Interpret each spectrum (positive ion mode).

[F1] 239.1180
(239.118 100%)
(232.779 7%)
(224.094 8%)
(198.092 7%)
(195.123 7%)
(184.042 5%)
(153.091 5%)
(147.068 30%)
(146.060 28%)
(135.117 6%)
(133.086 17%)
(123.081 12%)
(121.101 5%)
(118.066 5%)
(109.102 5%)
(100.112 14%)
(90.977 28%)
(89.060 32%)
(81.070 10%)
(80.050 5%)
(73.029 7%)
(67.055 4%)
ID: Best ion formula, uncertain: C15H15N2O+. This scan alone may not settle the call. Retention 341 s.

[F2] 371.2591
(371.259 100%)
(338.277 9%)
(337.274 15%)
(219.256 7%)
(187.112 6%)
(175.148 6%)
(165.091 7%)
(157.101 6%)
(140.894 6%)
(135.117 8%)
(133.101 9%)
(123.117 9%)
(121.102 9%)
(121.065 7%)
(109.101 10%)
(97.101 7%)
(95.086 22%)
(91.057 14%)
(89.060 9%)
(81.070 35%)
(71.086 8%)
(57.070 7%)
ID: Best ion formula, uncertain: C24H35O3+. Retention 348 s.
Annotated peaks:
- 57.070 C4H9+
- 71.086 C5H11+
- 81.070 C6H9+
- 95.086 C7H11+
- 97.101 C7H13+
- 109.101 C8H13+
- 121.065 C8H9O+
- 121.102 C9H13+
- 123.117 C9H15+
- 133.101 C10H13+
- 135.117 C10H15+
- 157.101 C12H13+
- 165.091 C10H13O2+
- 175.148 C13H19+ (loss of C11H16O3)
- 187.112 C13H15O+ (loss of C11H20O2)
- 371.259 C24H35O3+ precursor

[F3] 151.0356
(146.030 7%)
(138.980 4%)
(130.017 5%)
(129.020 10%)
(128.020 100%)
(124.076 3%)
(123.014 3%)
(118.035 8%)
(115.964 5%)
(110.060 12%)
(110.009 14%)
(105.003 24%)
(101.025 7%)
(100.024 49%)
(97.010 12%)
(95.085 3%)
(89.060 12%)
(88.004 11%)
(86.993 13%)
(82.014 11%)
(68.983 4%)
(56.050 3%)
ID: Likely magnesium adduct ion: MgC5H7N2O2+. Retention 338 s.

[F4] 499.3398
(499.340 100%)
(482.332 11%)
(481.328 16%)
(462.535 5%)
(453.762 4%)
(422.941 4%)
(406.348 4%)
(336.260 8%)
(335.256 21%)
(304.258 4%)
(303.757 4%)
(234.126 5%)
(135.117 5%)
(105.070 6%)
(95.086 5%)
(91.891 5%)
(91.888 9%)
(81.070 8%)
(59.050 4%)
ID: Best ion formula, uncertain: C29H48NaO5+. Retention 351 s.
Annotated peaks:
- 59.050 C3H7O+
- 81.070 C6H9+
- 95.086 C7H11+
- 105.070 C8H9+
- 135.117 C10H15+
- 234.126 C14H18O3+•
- 335.256 C19H36NaO3+ (loss of C10H12O2)
- 481.328 C29H46NaO4+ (loss of H2O)
- 499.340 C29H48NaO5+ precursor

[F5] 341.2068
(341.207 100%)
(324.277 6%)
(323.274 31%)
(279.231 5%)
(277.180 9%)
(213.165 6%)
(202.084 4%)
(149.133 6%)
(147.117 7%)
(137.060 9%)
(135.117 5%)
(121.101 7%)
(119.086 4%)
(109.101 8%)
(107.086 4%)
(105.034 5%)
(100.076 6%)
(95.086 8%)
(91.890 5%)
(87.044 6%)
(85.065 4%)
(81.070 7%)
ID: Fragments with one fitting formula: 149.133 C11H17+, 147.117 C11H15+, 137.060 C8H9O2+, 135.117 C10H15+, 121.101 C9H13+, 119.086 C9H11+, 109.101 C8H13+, 107.086 C8H11+, 100.076 C5H10NO+, 95.086 C7H11+, 87.044 C4H7O2+, 85.065 C5H9O+, 81.070 C6H9+. Retention 348 s.

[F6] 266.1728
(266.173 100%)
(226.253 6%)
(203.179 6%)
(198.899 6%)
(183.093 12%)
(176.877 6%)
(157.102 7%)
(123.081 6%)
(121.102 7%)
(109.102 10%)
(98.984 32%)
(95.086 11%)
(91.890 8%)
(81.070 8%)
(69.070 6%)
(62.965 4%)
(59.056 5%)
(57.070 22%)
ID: Likely formula C13H25NO3 ([M+Na]+, ion C13H25NNaO3+). Likely class: Fatty Acyls. This ion alone may not settle the call. Retention 347 s.
Annotated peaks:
- 57.070 C4H9+
- 69.070 C5H9+ (loss of C8H16NNaO3)
- 81.070 C6H9+ (loss of C7H16NNaO3)
- 95.086 C7H11+ (loss of C6H14NNaO3)
- 109.102 C8H13+ (loss of C5H12NNaO3)
- 121.102 C9H13+ (loss of C4H12NNaO3)
- 123.081 C8H11O+ (loss of C5H14NNaO2)
- 157.102 C12H13+ (loss of CH12NNaO3)
- 266.173 C13H25NNaO3+ precursor

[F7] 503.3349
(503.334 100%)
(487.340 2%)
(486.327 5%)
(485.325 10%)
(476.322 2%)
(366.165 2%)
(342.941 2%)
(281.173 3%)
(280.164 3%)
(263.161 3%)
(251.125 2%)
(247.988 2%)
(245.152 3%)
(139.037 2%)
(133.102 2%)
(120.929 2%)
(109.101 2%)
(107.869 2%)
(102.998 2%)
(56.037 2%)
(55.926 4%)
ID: Likely formula C28H48O6 ([M+Na]+, ion C28H48NaO6+). Retention 343 s.

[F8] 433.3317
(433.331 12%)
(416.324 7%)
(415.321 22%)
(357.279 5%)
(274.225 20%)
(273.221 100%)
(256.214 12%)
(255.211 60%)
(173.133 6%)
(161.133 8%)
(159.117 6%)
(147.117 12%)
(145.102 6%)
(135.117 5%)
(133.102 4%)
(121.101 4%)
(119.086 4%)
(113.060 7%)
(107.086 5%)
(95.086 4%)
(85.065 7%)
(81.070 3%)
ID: [M+H]+ of C27H44O4; a weak lead is Barbourgenin, CC1C2C(CC3C4CCC5CC(O)CCC5(C)C4CCC32C)OC12CCC(CO)CO2 or something close to it. Retention 344 s.
Annotated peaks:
- 85.065 C5H9O+
- 95.086 C7H11+
- 107.086 C8H11+
- 113.060 C6H9O2+
- 119.086 C9H11+
- 121.101 C9H13+
- 133.102 C10H13+
- 135.117 C10H15+
- 145.102 C11H13+
- 147.117 C11H15+
- 159.117 C12H15+
- 161.133 C12H17+
- 173.133 C13H17+
- 255.211 C19H27+ (loss of C8H18O4)
- 273.221 C19H29O+ (loss of C8H16O3)
- 357.279 C24H37O2+ (loss of C3H8O2)
- 415.321 C27H43O3+ (loss of H2O)
- 433.331 C27H45O4+ precursor

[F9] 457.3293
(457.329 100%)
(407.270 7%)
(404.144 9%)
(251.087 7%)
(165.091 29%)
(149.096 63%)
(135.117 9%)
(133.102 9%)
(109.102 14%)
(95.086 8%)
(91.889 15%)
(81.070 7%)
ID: Likely formula C27H46O4 ([M+Na]+, ion C27H46NaO4+). Likely class: Steroids and steroid derivatives. This ion alone may not settle the call. Retention 337 s.
Annotated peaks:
- 81.070 C6H9+
- 95.086 C7H11+
- 109.102 C8H13+
- 133.102 C10H13+
- 135.117 C10H15+
- 149.096 C10H13O+
- 165.091 C10H13O2+
- 457.329 C27H46NaO4+ precursor

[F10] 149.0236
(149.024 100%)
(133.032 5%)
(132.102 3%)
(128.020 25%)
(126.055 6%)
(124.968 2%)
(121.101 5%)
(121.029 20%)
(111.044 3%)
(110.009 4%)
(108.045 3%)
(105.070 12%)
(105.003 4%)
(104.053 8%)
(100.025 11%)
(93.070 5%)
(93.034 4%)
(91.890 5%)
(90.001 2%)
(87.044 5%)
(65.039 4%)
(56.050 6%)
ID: Ion formula C8H5O3+; adduct and structure open. This scan alone may not settle the call. Retention 347 s.

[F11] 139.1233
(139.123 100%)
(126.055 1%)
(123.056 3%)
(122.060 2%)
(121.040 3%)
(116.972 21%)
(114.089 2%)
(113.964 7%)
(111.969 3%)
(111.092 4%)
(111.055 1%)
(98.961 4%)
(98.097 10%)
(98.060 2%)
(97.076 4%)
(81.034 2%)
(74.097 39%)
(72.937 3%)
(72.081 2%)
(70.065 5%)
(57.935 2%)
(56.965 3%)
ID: Best ion formula, uncertain: C8H15N2+. This scan alone may not settle the call. Retention 350 s.
Annotated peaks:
- 70.065 C4H8N+ (loss of C4H7N)
- 72.081 C4H10N+ (loss of C4H5N)
- 74.097 C4H12N+ (loss of C4H3N)
- 97.076 C5H9N2+ (loss of C3H6)
- 98.097 C6H12N+ (loss of C2H3N)
- 111.092 C6H11N2+ (loss of C2H4)
- 139.123 C8H15N2+ precursor

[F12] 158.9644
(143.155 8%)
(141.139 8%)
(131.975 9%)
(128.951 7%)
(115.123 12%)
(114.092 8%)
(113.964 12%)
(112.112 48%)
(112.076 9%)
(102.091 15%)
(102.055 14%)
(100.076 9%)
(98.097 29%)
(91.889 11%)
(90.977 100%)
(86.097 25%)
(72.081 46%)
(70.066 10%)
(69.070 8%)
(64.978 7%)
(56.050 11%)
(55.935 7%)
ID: Unknown. Retention 337 s.

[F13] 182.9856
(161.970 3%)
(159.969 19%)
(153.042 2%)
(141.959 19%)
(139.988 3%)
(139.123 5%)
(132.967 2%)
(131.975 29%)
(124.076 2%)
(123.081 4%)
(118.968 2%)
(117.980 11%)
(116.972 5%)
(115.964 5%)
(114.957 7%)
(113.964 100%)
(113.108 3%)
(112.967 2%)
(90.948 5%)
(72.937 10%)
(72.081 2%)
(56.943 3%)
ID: Likely inorganic or metal-containing ion. Retention 338 s.

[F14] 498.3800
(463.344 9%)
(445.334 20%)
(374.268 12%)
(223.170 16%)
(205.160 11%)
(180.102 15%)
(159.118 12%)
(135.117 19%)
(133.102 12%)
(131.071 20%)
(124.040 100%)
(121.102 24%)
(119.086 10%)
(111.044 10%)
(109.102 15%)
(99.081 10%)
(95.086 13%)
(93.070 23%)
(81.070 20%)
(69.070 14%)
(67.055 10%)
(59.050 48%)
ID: Best ion formula, uncertain: C28H52NO6+. Retention 345 s.
Possible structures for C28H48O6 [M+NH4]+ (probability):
- 0.07 ecraprost, CCCCCC(O)C=CC1C(CCCCCCC(=O)OCCCC)=C(OC(=O)CCC)CC1O
- 0.05 CC(C)(CCCC1CCCC(C=CC2CCCC(CCCC(C)(C)C(=O)O)C2O)C1O)C(=O)O
- 0.04 CC(C)(CCCCC1CCC(C=CC2CCC(CCCCC(C)(C)C(=O)O)C2O)C1O)C(=O)O
- 0.84 other
Annotated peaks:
- 59.050 C3H7O+
- 67.055 C5H7+
- 69.070 C5H9+
- 81.070 C6H9+
- 93.070 C7H9+
- 95.086 C7H11+
- 99.081 C6H11O+
- 109.102 C8H13+
- 111.044 C6H7O2+
- 119.086 C9H11+
- 121.102 C9H13+
- 124.040 C6H6NO2+
- 131.071 C6H11O3+
- 133.102 C10H13+
- 135.117 C10H15+
- 159.118 C12H15+
- 180.102 C10H14NO2+
- 205.160 C14H21O+
- 223.170 C14H23O2+

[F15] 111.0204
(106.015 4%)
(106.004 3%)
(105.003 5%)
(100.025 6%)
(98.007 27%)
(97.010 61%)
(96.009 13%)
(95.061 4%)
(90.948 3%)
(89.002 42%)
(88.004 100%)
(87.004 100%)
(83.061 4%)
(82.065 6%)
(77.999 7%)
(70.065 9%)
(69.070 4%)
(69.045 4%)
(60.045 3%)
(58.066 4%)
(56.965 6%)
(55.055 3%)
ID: No confident match or formula. Retention 336 s.

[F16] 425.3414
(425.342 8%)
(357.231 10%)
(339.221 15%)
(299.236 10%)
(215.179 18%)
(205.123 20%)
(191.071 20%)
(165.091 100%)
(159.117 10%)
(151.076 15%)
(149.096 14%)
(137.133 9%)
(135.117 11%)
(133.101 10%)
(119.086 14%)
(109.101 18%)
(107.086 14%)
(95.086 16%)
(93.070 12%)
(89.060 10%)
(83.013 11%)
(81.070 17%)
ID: Tentatively alpha-Tocotrienol, CC(C)=CCCC(C)=CCCC(C)=CCCC1(C)CCc2c(C)c(O)c(C)c(C)c2O1 (C29H44O2, [M+H]+). Retention 353 s.
Possible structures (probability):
- 0.60 alpha-Tocotrienol, CC(C)=CCCC(C)=CCCC(C)=CCCC1(C)CCc2c(C)c(O)c(C)c(C)c2O1 as [M+H]+
- 0.09 CC(C)=CCCC(C)=CCCC(C)=CCCC(C)(O)CCc1c(C)c(O)c(C)c(C)c1O as [M+H-H2O]+
- 0.03 CCC(C)=CCCC(C)=CCCC(C)=CCC(C)(O)CCc1c(C)c(O)c(C)c(C)c1O as [M+H-H2O]+
- 0.03 CC(C)=CCCC(C)=CCCC(C)=CCCC(C)=CCc1c(C)c(O)c(C)c(C)c1O as [M+H]+
- 0.25 other
Annotated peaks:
- 81.070 C6H9+
- 83.013 C4H3O2+
- 93.070 C7H9+
- 95.086 C7H11+
- 107.086 C8H11+
- 109.101 C8H13+
- 119.086 C9H11+
- 133.101 C10H13+
- 135.117 C10H15+
- 137.133 C10H17+
- 149.096 C10H13O+
- 151.076 C9H11O2+
- 159.117 C12H15+
- 165.091 C10H13O2+
- 205.123 C13H17O2+
- 215.179 C16H23+
- 299.236 C21H31O+ (loss of C8H14O)
- 425.342 C29H45O2+ precursor

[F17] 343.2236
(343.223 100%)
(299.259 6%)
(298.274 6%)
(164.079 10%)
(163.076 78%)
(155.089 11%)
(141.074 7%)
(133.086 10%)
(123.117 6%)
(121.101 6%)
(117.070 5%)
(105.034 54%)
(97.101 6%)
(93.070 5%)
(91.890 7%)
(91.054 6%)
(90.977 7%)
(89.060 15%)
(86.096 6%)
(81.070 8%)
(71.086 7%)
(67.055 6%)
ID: Fragments with one fitting formula: 133.086 C6H13O3+, 123.117 C9H15+, 121.101 C9H13+, 117.070 C9H9+, 97.101 C7H13+, 93.070 C7H9+, 91.054 C7H7+, 89.060 C4H9O2+, 86.096 C5H12N+, 81.070 C6H9+, 71.086 C5H11+, 67.055 C5H7+. Often a marker: 89.060 (polyethylene glycol unit); isomers are possible. Formula candidates: C17H31N2O5+ (score 0.18, explains 75%). Retention 335 s.

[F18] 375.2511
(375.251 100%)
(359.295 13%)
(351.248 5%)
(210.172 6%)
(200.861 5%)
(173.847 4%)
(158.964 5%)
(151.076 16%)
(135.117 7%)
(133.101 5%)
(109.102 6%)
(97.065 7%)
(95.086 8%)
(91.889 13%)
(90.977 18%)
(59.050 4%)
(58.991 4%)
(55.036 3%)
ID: Best ion formula, uncertain: C21H36NaO4+. This ion alone may not settle the call. Retention 342 s.

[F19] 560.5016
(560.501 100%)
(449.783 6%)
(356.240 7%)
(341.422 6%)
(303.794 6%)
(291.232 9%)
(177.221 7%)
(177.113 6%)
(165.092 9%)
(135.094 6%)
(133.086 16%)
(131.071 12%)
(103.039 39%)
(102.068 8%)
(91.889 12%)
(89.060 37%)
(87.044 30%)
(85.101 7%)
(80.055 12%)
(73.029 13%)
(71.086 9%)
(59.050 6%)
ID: Probably Cer 34:1;O2, C34H67NO3, as [M+Na]+. This ion alone may not settle the call. Retention 349 s.
Annotated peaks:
- 59.050 C3H7O+
- 71.086 C5H11+
- 73.029 C3H5O2+
- 85.101 C6H13+
- 87.044 C4H7O2+
- 103.039 C4H7O3+
- 131.071 C6H11O3+
- 165.092 C10H13O2+
- 291.232 C19H31O2+
- 560.501 C34H67NNaO3+ precursor

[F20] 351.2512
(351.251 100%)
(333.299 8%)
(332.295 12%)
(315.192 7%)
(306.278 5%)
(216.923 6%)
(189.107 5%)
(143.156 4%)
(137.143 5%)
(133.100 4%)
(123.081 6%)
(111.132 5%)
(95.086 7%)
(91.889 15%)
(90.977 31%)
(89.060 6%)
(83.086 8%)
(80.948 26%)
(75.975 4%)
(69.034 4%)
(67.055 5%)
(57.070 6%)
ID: Ion formula C19H36NaO4+; adduct and structure open. This ion alone may not settle the call. Retention 332 s.

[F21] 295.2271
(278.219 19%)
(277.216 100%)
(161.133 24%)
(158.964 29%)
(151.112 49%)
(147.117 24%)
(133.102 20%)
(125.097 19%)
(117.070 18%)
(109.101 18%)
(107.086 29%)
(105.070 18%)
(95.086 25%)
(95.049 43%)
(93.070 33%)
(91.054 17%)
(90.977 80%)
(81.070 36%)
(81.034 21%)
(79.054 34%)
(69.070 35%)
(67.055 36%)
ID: Likely formula C18H30O3 ([M+H]+, ion C18H31O3+). Retention 339 s.
Annotated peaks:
- 67.055 C5H7+
- 69.070 C5H9+
- 79.054 C6H7+
- 81.034 C5H5O+
- 81.070 C6H9+
- 91.054 C7H7+
- 93.070 C7H9+
- 95.049 C6H7O+
- 95.086 C7H11+
- 105.070 C8H9+ (loss of C10H22O3)
- 107.086 C8H11+ (loss of C10H20O3)
- 109.101 C8H13+ (loss of C10H18O3)
- 117.070 C9H9+ (loss of C9H22O3)
- 125.097 C8H13O+ (loss of C10H18O2)
- 133.102 C10H13+ (loss of C8H18O3)
- 147.117 C11H15+ (loss of C7H16O3)
- 151.112 C10H15O+ (loss of C8H16O2)
- 161.133 C12H17+ (loss of C6H14O3)
- 277.216 C18H29O2+ (loss of H2O)

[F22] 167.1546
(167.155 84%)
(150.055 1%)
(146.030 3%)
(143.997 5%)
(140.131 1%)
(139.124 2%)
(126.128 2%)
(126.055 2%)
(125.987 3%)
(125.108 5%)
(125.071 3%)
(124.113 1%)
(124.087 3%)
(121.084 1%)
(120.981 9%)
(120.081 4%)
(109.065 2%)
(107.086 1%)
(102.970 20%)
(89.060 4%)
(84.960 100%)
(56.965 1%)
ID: Best ion formula, uncertain: C10H19N2+. This spectrum alone may not be enough to confirm it. Much of the strong signal is not assigned to this ion. Retention 334 s.

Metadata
Organism: Homo sapiens
MS platform: Q Exactive
Preparation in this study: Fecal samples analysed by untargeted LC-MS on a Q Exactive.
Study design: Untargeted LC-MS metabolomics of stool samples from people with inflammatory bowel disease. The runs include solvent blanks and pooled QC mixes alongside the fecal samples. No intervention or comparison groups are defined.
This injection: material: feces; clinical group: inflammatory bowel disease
Project: IBD Stool Samples Metabolomics
